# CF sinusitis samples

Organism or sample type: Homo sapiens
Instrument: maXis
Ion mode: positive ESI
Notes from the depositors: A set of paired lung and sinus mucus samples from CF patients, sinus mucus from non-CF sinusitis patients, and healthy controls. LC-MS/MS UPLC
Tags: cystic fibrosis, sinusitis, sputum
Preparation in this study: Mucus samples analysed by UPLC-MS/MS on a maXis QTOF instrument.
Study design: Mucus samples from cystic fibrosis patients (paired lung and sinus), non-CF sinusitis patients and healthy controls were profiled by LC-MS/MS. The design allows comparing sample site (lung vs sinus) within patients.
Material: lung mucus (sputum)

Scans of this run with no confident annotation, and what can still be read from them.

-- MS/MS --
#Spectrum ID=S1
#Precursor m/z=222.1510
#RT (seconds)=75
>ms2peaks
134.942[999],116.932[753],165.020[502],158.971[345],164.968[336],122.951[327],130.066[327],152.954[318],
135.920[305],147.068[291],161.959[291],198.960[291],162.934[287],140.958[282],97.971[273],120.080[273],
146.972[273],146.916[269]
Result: Ion formula probably C13H20NO2+. Much of the strong signal is not assigned to this ion.

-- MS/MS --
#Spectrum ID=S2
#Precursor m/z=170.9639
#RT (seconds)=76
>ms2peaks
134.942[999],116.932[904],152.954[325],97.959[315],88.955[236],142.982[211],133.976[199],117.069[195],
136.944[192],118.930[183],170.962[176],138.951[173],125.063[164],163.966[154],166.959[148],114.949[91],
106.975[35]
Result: Likely inorganic or metal-containing ion.

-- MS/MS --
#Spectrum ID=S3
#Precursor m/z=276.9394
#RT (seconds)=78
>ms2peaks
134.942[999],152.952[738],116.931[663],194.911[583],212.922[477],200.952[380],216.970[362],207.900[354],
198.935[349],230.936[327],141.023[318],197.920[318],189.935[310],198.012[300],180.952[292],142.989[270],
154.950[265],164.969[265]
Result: Likely inorganic or metal-containing ion.

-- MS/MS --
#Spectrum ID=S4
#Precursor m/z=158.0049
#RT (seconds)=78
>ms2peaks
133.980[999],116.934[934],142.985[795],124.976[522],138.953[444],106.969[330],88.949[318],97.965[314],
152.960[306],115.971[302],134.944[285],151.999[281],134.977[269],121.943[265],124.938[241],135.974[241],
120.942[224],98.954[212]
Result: Likely inorganic or metal-containing ion.

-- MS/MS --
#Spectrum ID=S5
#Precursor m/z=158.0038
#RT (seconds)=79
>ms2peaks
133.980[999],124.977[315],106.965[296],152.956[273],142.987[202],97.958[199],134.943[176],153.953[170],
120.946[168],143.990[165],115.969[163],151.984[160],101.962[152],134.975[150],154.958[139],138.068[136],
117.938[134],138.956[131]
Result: Likely inorganic or metal-containing ion.

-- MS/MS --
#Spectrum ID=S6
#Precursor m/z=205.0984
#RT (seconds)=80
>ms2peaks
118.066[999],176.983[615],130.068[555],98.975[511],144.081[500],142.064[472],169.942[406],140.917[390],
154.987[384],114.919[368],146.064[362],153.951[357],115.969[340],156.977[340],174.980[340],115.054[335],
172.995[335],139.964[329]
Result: Ion formula probably C11H13N2O2+. Much of the strong signal is not assigned to this ion.

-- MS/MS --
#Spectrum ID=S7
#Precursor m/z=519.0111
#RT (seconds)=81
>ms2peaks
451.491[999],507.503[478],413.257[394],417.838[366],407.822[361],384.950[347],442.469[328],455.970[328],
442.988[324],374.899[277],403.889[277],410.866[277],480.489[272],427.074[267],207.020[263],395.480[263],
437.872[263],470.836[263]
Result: Likely inorganic or metal-containing ion.

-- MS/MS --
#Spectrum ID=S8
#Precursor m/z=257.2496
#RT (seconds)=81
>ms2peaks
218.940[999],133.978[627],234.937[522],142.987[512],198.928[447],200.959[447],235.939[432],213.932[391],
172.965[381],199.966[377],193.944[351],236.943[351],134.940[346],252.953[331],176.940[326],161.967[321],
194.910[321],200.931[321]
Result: Ion formula probably C16H33O2+. Much of the strong signal is not assigned to this ion.
